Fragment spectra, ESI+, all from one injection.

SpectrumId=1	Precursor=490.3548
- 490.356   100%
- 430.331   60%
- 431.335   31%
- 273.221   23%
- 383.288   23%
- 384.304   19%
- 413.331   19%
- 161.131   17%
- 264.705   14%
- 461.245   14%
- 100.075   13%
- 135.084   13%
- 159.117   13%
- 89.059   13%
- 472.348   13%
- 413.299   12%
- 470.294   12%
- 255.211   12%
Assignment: Best ion formula, uncertain: C29H48NO5+. tR 4.3 min.

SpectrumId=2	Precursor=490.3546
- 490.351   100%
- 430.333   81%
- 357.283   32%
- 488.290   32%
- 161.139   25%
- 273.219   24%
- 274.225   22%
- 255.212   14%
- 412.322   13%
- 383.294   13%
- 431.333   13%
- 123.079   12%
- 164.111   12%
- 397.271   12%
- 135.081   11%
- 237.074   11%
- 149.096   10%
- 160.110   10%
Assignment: Best ion formula, uncertain: C29H48NO5+. tR 4.3 min.
Peaks:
  m/z 135.081 C9H11O+
  m/z 149.096 C10H13O+
  m/z 255.212 C19H27+
  m/z 357.283 C24H37O2+
  m/z 383.294 C26H39O2+
  m/z 412.322 C27H42NO2+ (loss of C2H6O3)
  m/z 430.333 C27H44NO3+ (loss of C2H4O2)
  m/z 490.351 C29H48NO5+ precursor

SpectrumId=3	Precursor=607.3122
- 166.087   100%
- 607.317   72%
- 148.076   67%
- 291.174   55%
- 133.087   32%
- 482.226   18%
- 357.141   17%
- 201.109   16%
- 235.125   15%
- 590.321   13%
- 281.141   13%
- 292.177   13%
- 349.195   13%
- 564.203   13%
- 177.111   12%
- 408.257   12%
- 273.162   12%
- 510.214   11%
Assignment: Best ion formula, uncertain: C33H43N4O7+. A better scan would help confirm this. tR 4.3 min.
Peaks:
  m/z 148.076 C9H10NO+
  m/z 166.087 C9H12NO2+
  m/z 235.125 C16H15N2+
  m/z 273.162 C16H21N2O2+
  m/z 357.141 C14H21N4O7+
  m/z 408.257 C26H34NO3+
  m/z 607.317 C33H43N4O7+ precursor

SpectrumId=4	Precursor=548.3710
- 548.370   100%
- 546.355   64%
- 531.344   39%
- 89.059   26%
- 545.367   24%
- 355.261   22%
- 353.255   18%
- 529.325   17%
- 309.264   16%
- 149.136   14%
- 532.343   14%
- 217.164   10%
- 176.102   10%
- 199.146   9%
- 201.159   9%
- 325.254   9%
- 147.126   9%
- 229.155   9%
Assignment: Mass differences fit NH3 to 531.344. Low-mass fragments fit 147.126 C5H15N4O+, 89.059 C4H9O2+. tR 4.3 min.

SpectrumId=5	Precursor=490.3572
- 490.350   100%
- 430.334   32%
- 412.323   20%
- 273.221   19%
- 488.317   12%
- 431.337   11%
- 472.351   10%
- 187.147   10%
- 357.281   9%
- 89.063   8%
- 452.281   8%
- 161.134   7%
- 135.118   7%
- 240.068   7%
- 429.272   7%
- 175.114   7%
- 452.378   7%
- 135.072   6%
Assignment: Mass differences fit H2O to 472.351. Low-mass fragments fit 161.134 C12H17+, 135.118 C10H15+. tR 4.3 min.

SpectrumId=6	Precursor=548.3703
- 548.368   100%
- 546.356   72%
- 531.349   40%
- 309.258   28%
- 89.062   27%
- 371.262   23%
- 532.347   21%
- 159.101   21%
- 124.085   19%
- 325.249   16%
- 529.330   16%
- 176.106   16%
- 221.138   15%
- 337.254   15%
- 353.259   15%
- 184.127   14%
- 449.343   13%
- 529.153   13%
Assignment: Mass differences fit NH3 to 531.349. tR 4.3 min.

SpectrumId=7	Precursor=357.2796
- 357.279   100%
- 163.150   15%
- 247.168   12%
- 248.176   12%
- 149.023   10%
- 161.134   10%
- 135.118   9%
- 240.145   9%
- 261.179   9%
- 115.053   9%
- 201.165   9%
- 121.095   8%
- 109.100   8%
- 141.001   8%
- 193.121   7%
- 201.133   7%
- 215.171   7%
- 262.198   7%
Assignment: Best ion formula, uncertain: C24H37O2+. tR 4.3 min.

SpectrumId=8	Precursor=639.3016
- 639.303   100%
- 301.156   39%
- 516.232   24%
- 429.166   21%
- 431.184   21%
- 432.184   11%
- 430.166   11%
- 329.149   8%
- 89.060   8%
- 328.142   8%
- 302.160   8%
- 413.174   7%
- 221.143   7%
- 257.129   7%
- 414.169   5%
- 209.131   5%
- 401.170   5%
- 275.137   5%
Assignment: Low-mass fragments fit 89.060 C4H9O2+. Tentative formulas, best first: C33H43N4O9+, score 0.08. tR 4.3 min.

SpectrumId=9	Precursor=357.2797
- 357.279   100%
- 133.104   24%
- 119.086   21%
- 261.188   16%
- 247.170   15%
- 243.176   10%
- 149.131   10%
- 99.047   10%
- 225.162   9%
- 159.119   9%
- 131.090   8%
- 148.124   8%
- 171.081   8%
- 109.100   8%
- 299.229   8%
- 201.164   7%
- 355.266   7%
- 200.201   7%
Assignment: Best ion formula, uncertain: C24H37O2+. tR 4.3 min.

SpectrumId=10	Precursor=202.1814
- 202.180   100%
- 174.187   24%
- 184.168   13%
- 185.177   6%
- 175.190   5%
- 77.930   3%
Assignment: C11H24NO2+; most likely C11H23NO2 as [M+H]+. No structure assigned. tR 4.4 min.
Candidates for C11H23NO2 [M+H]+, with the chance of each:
  11-aminoundecanoicacid, NCCCCCCCCCCC(=O)O, p=0.27
  something else, p=0.73
Peaks:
  m/z 174.187 C10H24NO+ (loss of CO)
  m/z 202.180 C11H24NO2+ precursor

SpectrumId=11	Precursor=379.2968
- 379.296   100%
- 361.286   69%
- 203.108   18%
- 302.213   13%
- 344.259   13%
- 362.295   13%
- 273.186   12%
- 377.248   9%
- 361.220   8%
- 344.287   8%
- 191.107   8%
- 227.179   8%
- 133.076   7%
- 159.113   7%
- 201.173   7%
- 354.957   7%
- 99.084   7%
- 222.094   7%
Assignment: Best ion formula, uncertain: C22H39N2O3+. A better scan would help confirm this. tR 4.5 min.
Peaks:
  m/z 159.113 C7H15N2O2+
  m/z 191.107 C12H15O2+
  m/z 203.108 C13H15O2+
  m/z 302.213 C19H28NO2+ (loss of C3H11NO)
  m/z 344.259 C22H34NO2+ (loss of H2O + NH3)
  m/z 361.286 C22H37N2O2+ (loss of H2O)
  m/z 379.296 C22H39N2O3+ precursor

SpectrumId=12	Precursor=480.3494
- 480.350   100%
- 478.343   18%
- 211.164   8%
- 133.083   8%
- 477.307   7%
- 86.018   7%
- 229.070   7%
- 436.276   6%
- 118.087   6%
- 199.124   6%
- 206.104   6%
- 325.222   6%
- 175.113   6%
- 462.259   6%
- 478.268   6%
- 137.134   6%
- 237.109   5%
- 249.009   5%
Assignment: Low-mass fragments fit 137.134 C10H17+, 118.087 C5H12NO2+. tR 4.5 min.

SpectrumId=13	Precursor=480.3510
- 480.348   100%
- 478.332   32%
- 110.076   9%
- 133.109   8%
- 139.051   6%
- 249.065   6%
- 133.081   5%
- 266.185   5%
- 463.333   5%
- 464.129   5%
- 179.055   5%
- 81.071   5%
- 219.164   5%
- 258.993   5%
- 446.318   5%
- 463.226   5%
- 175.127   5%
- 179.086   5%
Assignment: Low-mass fragments fit 81.071 C6H9+. tR 4.5 min.

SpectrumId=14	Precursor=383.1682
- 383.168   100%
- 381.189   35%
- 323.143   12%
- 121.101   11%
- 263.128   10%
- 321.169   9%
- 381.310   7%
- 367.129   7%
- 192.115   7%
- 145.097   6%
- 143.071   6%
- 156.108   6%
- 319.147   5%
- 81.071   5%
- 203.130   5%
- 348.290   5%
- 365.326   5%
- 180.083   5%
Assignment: Best ion formula, uncertain: C17H28NaO8+. A better scan would help confirm this. tR 4.7 min.

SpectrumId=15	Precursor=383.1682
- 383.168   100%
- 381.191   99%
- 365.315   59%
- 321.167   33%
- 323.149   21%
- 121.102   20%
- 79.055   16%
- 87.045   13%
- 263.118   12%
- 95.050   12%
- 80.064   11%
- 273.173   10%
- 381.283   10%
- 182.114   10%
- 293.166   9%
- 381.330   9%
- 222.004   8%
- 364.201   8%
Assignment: Best ion formula, uncertain: C17H28NaO8+. A better scan would help confirm this. tR 4.7 min.

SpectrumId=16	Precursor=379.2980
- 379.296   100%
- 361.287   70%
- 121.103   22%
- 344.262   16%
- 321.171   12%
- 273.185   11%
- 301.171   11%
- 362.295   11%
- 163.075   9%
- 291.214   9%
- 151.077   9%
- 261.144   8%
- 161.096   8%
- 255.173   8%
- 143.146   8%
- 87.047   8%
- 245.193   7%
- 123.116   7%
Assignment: Best ion formula, uncertain: C22H39N2O3+. A better scan would help confirm this. tR 4.7 min.
Peaks:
  m/z 121.103 C9H13+
  m/z 151.077 C9H11O2+
  m/z 161.096 C11H13O+
  m/z 163.075 C10H11O2+
  m/z 245.193 C17H25O+
  m/z 255.173 C13H23N2O3+
  m/z 344.262 C22H34NO2+ (loss of H2O + NH3)
  m/z 361.287 C22H37N2O2+ (loss of H2O)
  m/z 379.296 C22H39N2O3+ precursor

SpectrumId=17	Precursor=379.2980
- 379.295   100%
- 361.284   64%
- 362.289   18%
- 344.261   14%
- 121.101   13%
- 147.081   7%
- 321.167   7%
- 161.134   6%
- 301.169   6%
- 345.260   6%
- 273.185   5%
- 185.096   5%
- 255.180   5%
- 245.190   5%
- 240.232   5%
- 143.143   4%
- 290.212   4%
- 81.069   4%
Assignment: Best ion formula, uncertain: C22H39N2O3+. A better scan would help confirm this. tR 4.7 min.
Peaks:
  m/z 81.069 C6H9+
  m/z 121.101 C9H13+
  m/z 143.143 C9H19O+
  m/z 147.081 C10H11O+
  m/z 161.134 C12H17+
  m/z 185.096 C13H13O+
  m/z 240.232 C15H30NO+
  m/z 245.190 C17H25O+
  m/z 290.212 C18H28NO2+ (loss of C4H11NO)
  m/z 344.261 C22H34NO2+ (loss of H2O + NH3)
  m/z 361.284 C22H37N2O2+ (loss of H2O)
  m/z 379.295 C22H39N2O3+ precursor

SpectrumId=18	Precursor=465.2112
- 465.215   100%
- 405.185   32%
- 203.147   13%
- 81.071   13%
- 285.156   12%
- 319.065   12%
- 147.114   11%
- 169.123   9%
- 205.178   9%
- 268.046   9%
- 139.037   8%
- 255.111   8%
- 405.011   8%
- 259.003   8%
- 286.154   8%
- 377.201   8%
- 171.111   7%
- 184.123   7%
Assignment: Best ion formula, uncertain: C22H34NaO9+. A better scan would help confirm this. tR 4.8 min.

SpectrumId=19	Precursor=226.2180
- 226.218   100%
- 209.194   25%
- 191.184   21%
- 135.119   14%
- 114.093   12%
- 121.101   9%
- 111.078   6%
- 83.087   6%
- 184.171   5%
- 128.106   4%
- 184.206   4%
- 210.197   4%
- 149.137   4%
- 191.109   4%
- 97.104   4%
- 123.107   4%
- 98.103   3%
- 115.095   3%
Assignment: Best ion formula, uncertain: C14H28NO+. A better scan would help confirm this. tR 4.8 min.

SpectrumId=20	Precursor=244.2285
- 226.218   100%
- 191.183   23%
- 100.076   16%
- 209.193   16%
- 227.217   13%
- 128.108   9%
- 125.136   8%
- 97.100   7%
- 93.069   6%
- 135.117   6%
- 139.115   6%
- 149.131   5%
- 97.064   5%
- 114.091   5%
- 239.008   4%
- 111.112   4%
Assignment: C14H30NO2+; most likely C14H29NO2 as [M+H]+. No structure assigned. tR 4.8 min.
Candidates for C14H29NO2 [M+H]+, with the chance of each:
  3-hydroxytetradecanamide, CCCCCCCCCCCC(O)CC(N)=O, p=0.39
  5-hydroxytetradecanamide, CCCCCCCCCC(O)CCCC(N)=O, p=0.04
  something else, p=0.57
Peaks:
  m/z 93.069 C7H9+
  m/z 97.064 C6H9O+
  m/z 97.100 C7H13+
  m/z 100.076 C5H10NO+
  m/z 114.091 C6H12NO+
  m/z 128.108 C7H14NO+
  m/z 209.193 C14H25O+ (loss of H2O + NH3)
  m/z 226.218 C14H28NO+ (loss of H2O)

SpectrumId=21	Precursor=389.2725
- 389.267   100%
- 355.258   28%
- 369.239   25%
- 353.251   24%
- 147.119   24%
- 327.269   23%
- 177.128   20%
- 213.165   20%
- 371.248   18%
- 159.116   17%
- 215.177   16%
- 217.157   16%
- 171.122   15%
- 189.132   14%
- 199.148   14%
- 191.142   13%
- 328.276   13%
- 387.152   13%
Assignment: Best ion formula, uncertain: C24H37O4+. A better scan would help confirm this. tR 4.9 min.

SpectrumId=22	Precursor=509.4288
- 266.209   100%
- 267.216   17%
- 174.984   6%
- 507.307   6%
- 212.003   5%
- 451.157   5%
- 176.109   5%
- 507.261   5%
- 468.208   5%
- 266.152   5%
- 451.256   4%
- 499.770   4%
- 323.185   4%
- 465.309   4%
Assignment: C28H58N2NaO4+; most likely C14H29NO2 as [2M+Na]+. No structure assigned. This ion alone may not settle the call. tR 4.9 min.
Peaks:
  m/z 176.109 C11H14NO+
  m/z 266.209 C14H29NNaO2+

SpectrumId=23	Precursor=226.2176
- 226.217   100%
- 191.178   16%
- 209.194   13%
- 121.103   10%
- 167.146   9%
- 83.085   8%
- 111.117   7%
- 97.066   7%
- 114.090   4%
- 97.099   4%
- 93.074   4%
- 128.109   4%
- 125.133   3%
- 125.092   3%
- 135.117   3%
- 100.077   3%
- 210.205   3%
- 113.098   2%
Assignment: Best ion formula, uncertain: C14H28NO+. tR 4.9 min.

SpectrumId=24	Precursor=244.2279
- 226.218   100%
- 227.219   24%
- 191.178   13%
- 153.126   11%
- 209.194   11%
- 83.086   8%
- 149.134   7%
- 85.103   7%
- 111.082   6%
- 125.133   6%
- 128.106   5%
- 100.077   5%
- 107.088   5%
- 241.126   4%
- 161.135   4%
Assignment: C14H30NO2+; most likely C14H29NO2 as [M+H]+. No structure assigned. tR 4.9 min.
Candidates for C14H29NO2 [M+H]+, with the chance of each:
  3-hydroxytetradecanamide, CCCCCCCCCCCC(O)CC(N)=O, p=0.39
  5-hydroxytetradecanamide, CCCCCCCCCC(O)CCCC(N)=O, p=0.04
  something else, p=0.57
Peaks:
  m/z 83.086 C6H11+
  m/z 85.103 C6H13+
  m/z 100.077 C5H10NO+
  m/z 107.088 C8H11+
  m/z 111.082 C7H11O+
  m/z 125.133 C9H17+
  m/z 149.134 C11H17+ (loss of C3H13NO2)
  m/z 226.218 C14H28NO+ (loss of H2O)

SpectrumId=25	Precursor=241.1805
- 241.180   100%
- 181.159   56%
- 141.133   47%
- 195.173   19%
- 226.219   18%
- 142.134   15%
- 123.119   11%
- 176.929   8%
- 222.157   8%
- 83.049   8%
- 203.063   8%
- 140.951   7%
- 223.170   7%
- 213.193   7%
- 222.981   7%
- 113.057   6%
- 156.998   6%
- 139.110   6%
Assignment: Best ion formula, uncertain: C14H25O3+. tR 4.9 min.

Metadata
Species: Homo sapiens
Acquired on: maXis impact HD
Material: stool (fecal swab)
Extract: 90% ethanol-water
Method: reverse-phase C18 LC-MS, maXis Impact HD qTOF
Study: American Gut Phase 1 - Metabolomics
MassIVE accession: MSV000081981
